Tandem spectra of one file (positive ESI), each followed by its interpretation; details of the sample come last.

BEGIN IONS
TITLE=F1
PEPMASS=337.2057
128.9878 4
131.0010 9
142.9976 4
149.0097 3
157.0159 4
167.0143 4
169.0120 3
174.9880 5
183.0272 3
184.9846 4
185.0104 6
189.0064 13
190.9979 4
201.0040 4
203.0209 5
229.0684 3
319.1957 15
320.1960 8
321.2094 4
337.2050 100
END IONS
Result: Best ion formula, uncertain: C19H30ClN2O+. A better scan would help confirm this. Eluted at 479 s.

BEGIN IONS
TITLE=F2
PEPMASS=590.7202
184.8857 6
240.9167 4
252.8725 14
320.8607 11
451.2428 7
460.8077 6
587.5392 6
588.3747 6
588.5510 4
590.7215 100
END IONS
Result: Likely inorganic or metal-containing ion. Confidence 0.80. Eluted at 560 s.

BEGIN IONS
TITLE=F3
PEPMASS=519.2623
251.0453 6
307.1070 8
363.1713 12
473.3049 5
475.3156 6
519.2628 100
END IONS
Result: Best ion formula, uncertain: C32H36N2NaO3+. Another ion of the same compound would help confirm this. Confidence 0.81. Eluted at 468 s.

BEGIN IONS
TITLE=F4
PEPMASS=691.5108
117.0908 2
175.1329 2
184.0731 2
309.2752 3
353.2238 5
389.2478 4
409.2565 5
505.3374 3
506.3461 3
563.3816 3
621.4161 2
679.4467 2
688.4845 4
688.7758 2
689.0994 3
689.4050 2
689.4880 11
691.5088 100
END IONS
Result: Best ion formula, uncertain: C39H72NaO8+. A better scan would help confirm this. Eluted at 537 s.

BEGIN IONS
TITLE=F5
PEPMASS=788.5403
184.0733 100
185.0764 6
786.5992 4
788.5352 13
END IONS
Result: Probably PS 36:2, C42H78NO10P, as [M+H]+. Confidence 0.84. Eluted at 525 s.

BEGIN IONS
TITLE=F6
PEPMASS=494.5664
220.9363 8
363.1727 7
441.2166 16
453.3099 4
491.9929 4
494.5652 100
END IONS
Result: Best ion formula, uncertain: C34H72N+. Eluted at 497 s.

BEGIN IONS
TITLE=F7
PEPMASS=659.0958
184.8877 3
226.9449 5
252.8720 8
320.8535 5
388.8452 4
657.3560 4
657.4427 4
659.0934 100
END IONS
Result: Likely inorganic or metal-containing ion. Confidence 0.65. Eluted at 579 s.

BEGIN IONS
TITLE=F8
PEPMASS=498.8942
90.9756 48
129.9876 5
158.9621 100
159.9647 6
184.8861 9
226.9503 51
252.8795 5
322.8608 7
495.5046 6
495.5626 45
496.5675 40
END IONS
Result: Likely inorganic or metal-containing ion. Confidence 0.80. Eluted at 568 s.

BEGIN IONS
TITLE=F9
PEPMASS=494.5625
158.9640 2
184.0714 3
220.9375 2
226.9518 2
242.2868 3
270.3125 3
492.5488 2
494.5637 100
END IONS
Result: Likely inorganic or metal-containing ion. A better scan would help confirm this. Confidence 0.75. Eluted at 541 s.

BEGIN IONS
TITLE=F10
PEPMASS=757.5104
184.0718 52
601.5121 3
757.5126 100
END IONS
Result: Best ion formula, uncertain: C40H74N2O9P+. A better scan would help confirm this. Eluted at 560 s.

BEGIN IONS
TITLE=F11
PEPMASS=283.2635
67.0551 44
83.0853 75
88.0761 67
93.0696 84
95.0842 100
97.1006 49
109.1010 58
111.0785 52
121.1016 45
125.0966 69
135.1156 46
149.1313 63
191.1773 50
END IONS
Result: Ion formula C18H35O2+; adduct and structure open. Confidence 0.99. Eluted at 507 s.

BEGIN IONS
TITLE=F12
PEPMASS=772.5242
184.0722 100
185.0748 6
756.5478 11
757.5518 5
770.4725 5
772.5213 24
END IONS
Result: Best ion formula, uncertain: C43H76NNaO7P+. Likely class: Glycerophospholipids. Another ion of the same compound would help confirm this. Confidence 0.85. Eluted at 542 s.

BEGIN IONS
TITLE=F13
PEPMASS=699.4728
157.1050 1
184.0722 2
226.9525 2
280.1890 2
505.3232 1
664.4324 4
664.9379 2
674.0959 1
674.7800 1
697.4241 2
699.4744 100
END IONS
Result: Best ion formula, uncertain: C37H68N2O8P+. A better scan would help confirm this. Eluted at 534 s.

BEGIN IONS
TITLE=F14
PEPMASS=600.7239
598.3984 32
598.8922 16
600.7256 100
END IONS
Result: Likely inorganic or metal-containing ion. A better scan would help confirm this. Confidence 0.78. Eluted at 544 s.

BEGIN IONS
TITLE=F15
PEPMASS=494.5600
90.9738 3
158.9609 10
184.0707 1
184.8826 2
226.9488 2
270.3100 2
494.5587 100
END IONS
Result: Likely inorganic or metal-containing ion. A better scan would help confirm this. Confidence 0.58. Eluted at 573 s.

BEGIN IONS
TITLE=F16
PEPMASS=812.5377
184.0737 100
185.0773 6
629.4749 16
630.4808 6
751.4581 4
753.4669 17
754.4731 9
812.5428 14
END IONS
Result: Best ion formula, uncertain: C42H80NNaO10P+. Confidence 0.62. Eluted at 511 s.

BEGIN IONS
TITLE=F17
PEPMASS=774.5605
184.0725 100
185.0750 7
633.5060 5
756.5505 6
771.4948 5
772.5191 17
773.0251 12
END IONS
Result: Ion C42H81NO9P+, likely [M+H]+ of C42H80NO9P; structure open. A better scan would help confirm this. Confidence 0.86. Eluted at 545 s.

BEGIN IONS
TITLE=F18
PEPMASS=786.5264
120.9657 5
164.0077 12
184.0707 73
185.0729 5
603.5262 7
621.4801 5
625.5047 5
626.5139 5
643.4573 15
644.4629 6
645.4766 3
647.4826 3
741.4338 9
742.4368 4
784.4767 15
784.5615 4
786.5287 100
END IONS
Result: Best ion formula, uncertain: C42H77NO10P+. A better scan would help confirm this. Eluted at 572 s.

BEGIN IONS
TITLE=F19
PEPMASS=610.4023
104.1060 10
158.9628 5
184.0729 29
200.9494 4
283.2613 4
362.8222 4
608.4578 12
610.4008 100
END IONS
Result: Best ion formula, uncertain: C35H58NNaO4P+. A better scan would help confirm this. Eluted at 571 s.

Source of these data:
Sample origin: Mus musculus
Instrument: impact
Preparation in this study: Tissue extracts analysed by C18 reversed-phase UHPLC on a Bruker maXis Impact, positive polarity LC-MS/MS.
Material: uterus
Method: C18 RP-UHPLC positive maXis Impact
Keywords: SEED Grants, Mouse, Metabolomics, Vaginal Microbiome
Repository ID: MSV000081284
